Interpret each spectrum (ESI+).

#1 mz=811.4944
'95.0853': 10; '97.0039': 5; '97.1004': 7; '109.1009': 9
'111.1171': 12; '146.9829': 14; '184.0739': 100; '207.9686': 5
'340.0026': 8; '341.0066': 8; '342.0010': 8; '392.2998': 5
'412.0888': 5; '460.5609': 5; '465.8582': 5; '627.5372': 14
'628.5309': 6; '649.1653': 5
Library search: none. No formula scored well. Fragments with one fitting formula: 111.1171 C8H15+, 109.1009 C8H13+, 95.0853 C7H11+. Elutes at 4047 s.

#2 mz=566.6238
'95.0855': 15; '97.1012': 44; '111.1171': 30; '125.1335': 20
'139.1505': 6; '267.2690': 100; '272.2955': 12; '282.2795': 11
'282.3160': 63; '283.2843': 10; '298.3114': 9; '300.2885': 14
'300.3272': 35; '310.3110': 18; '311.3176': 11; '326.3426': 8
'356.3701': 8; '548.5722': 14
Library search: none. Tentative formulas, best first: C38H80NO+ (71% of fragment height). The first would be C38H79NO as [M+H]+. Under C38H80NO+: fragments: 326.3426 C21H44NO+, 300.3272 C19H42NO+, 298.3114 C19H40NO+, 282.3160 C19H40N+, 272.2955 C17H38NO+, 267.2690 C18H35O+, 125.1335 C9H17+, 111.1171 C8H15+, 97.1012 C7H13+, 95.0855 C7H11+. Elutes at 4041 s.

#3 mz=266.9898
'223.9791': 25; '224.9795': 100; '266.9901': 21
Likely inorganic or metal-containing ion. (p = 0.80). Elutes at 4083 s.

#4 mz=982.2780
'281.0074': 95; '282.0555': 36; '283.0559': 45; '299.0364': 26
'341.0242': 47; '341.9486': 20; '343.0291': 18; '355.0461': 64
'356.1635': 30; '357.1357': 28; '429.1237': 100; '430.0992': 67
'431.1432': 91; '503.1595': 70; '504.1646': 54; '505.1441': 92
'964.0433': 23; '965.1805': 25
Likely siloxane background ion. This scan alone may not settle the call. (p = 0.93). Elutes at 4051 s.

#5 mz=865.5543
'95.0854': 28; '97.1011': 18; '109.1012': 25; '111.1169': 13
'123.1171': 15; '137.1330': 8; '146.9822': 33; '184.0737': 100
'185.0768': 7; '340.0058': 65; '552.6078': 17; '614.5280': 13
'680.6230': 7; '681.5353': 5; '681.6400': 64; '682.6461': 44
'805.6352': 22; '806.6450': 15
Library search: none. No formula scored well. Fragments with one fitting formula: 137.1330 C10H17+, 123.1171 C9H15+, 111.1169 C8H15+, 109.1012 C8H13+, 97.1011 C7H13+, 95.0854 C7H11+. Elutes at 4188 s.

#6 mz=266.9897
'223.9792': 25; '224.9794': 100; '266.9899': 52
Likely inorganic or metal-containing ion. (p = 0.80). Elutes at 4154 s.

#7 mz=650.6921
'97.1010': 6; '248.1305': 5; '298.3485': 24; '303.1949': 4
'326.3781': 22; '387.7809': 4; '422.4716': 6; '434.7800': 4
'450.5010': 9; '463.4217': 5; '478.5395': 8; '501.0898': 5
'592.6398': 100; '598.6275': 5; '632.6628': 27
Likely inorganic or metal-containing ion. This scan alone may not settle the call. (p = 0.78). Elutes at 4112 s.

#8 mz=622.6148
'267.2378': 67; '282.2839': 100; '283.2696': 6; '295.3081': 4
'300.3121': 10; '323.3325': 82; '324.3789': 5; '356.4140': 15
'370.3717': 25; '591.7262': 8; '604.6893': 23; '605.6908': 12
Tentative composition C40H80NO3+. Elutes at 4146 s.

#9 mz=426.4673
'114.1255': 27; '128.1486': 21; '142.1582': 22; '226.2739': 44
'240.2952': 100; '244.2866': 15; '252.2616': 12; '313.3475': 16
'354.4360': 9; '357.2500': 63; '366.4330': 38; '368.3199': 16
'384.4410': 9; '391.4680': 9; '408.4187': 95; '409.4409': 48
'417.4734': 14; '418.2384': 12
Ion formula C28H60NO+; adduct and structure open. This scan alone may not settle the call. Some main peaks are unassigned, so the spectrum may be mixed. Elutes at 4095 s.

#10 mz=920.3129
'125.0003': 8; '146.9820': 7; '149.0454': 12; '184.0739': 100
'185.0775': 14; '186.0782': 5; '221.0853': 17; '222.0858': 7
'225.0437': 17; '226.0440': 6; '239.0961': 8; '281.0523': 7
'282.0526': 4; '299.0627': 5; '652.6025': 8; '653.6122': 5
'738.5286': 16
Likely siloxane background ion. This scan alone may not settle the call. (p = 0.93). Elutes at 4058 s.

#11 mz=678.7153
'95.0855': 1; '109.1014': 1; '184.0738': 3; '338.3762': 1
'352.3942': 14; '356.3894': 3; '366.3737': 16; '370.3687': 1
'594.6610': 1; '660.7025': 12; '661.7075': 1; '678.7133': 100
Tentative composition C45H92NO2+. This scan alone may not settle the call. (p = 0.64). Elutes at 4122 s.
Peak assignments: m/z 95.0855 C7H11+; m/z 109.1014 C8H13+; m/z 352.3942 C24H50N+; m/z 356.3894 C23H50NO+; m/z 366.3737 C24H48NO+; m/z 370.3687 C23H48NO2+; m/z 660.7025 C45H90NO+; m/z 678.7133 precursor

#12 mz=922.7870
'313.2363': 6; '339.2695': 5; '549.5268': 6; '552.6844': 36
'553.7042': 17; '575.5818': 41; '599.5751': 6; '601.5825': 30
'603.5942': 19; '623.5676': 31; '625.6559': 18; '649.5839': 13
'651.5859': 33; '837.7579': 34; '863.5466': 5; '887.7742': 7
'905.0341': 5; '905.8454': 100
Tentative composition C59H104NO6+. Elutes at 4198 s.

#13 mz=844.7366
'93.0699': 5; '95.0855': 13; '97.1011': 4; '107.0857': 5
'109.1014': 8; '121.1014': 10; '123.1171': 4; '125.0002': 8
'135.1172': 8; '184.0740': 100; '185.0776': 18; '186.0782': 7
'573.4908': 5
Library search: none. No formula scored well. Fragments with one fitting formula: 135.1172 C10H15+, 121.1014 C9H13+, 109.1014 C8H13+, 107.0857 C8H11+, 95.0855 C7H11+. Elutes at 4162 s.

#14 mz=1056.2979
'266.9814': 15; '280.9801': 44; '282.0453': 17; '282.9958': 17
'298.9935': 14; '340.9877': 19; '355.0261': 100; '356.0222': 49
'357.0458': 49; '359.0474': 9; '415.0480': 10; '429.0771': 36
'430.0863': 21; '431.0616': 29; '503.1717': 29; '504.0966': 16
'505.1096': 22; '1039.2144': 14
Likely siloxane background ion. This scan alone may not settle the call. (p = 0.93). Elutes at 4100 s.

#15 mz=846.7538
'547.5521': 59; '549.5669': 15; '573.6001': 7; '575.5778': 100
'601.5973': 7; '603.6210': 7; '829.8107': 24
C53H100NO6+; most likely C53H96O6 as [M+NH4]+. No structure assigned. Class: Glycerolipids. This scan alone may not settle the call. (p = 0.93). Elutes at 4192 s.
Peak assignments: m/z 573.6001 C40H77O+; m/z 575.5778 C39H75O2+

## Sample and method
Species: Homo sapiens
Instrument: LTQ Orbitrap Velos
Study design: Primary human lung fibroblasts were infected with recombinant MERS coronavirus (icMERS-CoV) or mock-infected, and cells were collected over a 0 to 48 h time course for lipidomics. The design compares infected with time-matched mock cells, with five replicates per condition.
Treatment: mock infection (no virus)
Material: primary lung fibroblasts
Time: 48 h
Method: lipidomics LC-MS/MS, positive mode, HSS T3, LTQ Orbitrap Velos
Dataset: Primary human fibroblasts lipidome response to an icMERS coronavirus
